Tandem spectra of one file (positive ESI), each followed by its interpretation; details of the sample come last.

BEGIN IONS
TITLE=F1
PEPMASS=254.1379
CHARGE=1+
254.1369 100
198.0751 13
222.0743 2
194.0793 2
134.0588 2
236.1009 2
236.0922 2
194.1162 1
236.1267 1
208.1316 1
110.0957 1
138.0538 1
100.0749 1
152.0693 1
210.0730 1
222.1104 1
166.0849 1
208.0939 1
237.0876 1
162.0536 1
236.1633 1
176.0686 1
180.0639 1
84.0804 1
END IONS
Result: Ion formula probably C13H20NO4+. (p = 0.81). RT 41 s.
Peak formulas, by exact mass: 100.0749 C5H10NO+; 110.0957 C7H12N+; 134.0588 C8H8NO+; 138.0538 C7H8NO2+; 152.0693 C8H10NO2+; 166.0849 C9H12NO2+; 194.1162 C11H16NO2+; 198.0751 C9H12NO4+; 208.1316 C12H18NO2+; 236.1267 C13H18NO3+; 254.1369 C13H20NO4+ precursor

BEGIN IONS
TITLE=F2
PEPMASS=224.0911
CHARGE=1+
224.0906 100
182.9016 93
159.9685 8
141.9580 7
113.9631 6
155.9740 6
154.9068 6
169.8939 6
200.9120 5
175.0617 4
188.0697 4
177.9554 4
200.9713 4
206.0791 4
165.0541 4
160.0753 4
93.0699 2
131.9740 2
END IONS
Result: Ion formula probably C11H14NO4+. RT 47 s.

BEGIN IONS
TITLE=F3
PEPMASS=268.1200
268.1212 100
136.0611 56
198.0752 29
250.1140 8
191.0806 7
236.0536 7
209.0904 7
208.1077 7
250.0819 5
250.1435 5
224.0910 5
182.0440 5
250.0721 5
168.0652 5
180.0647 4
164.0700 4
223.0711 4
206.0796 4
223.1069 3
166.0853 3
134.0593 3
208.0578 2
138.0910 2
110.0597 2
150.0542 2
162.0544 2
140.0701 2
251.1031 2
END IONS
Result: Low-mass fragments fit 136.0611 C5H6N5+. Commonly read as 136.0611 (protonated adenine), though other structures fit. No formula scored well. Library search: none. RT 53 s.

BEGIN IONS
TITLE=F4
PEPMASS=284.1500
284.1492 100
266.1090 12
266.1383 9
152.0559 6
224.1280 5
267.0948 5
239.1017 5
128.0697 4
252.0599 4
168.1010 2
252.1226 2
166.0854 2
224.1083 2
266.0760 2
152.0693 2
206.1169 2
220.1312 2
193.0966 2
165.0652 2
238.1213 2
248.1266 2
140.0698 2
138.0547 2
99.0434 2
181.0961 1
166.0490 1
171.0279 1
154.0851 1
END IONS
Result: Low-mass fragments fit 140.0698 C7H10NO2+, 138.0547 C7H8NO2+, 128.0697 C6H10NO2+, 99.0434 C5H7O2+. No formula scored well. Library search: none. RT 54 s.

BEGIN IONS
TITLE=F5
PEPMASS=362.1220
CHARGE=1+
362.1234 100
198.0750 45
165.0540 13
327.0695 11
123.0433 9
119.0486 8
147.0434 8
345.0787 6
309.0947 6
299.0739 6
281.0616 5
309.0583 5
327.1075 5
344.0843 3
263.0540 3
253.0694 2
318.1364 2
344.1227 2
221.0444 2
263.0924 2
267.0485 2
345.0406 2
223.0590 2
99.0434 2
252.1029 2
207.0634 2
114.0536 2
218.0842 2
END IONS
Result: Ion formula probably C18H20NO7+. (p = 0.61). RT 54 s.
Peak formulas, by exact mass: 99.0434 C5H7O2+; 119.0486 C8H7O+; 123.0433 C7H7O2+; 147.0434 C9H7O2+; 165.0540 C9H9O3+; 198.0750 C9H12NO4+; 221.0444 C11H9O5+; 223.0590 C11H11O5+; 253.0694 C12H13O6+; 263.0540 C13H11O6+; 267.0485 C12H11O7+; 309.0947 C15H17O7+; 327.1075 C18H17NO5+•; 362.1234 C18H20NO7+ precursor

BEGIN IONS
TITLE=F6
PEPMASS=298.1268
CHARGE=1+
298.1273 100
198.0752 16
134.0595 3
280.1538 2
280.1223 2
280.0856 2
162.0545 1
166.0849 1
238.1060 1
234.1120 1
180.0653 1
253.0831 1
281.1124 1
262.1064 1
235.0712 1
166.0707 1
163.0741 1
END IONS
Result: Ion formula probably C14H20NO6+. (p = 0.81). RT 54 s.
Structure candidates for C14H19NO6 [M+H]+, most likely first: COc1cc(NC(=O)OC(C)(C)C)c(C(=O)O)cc1OC (0.12); CC(C)(C)OC(=O)N1C(=O)C=CC1C12OCC(C)(CO1)O2 (0.10); CC(C)(C)OC(=O)N1C(=O)C=CC1C12OCCC(CO1)O2 (0.04); something else (0.74)
Peak formulas, by exact mass: 134.0595 C8H8NO+; 162.0545 C9H8NO2+; 166.0849 C9H12NO2+; 198.0752 C9H12NO4+; 238.1060 C12H16NO4+; 298.1273 C14H20NO6+ precursor

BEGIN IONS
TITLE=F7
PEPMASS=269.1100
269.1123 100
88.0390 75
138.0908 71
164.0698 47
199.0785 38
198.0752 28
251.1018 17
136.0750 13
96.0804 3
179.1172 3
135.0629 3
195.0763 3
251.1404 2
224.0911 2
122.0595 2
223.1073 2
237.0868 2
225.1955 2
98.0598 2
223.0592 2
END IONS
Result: Low-mass fragments fit 138.0908 C8H12NO+, 88.0390 C3H6NO2+. Ranked ion formulas (unconfirmed): C10H18N2NaO5+ (score 0.20, explains 66%). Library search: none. RT 68 s.

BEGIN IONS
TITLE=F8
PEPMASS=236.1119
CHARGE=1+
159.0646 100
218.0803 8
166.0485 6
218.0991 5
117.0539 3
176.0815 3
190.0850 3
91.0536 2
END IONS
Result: [M+NH4]+ of C9H14O6, probably triacetin, CC(=O)OCC(COC(C)=O)OC(C)=O. (p = 0.88). RT 136 s.
Structure candidates for C9H14O6 [M+NH4]+, most likely first: triacetin, CC(=O)OCC(COC(C)=O)OC(C)=O (0.88); something else (0.12)
Peak formulas, by exact mass: 159.0646 C7H11O4+; 166.0485 C8H8NO3+

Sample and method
Source given for the study: environmental samples
MS platform: Q Exactive
Setting: Amazon rain-forest soil
Material: soil dissolved organic matter
Method: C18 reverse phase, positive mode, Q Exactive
Extract: solid phase extraction (PPL), methanol
Title: Soil DOM
Repository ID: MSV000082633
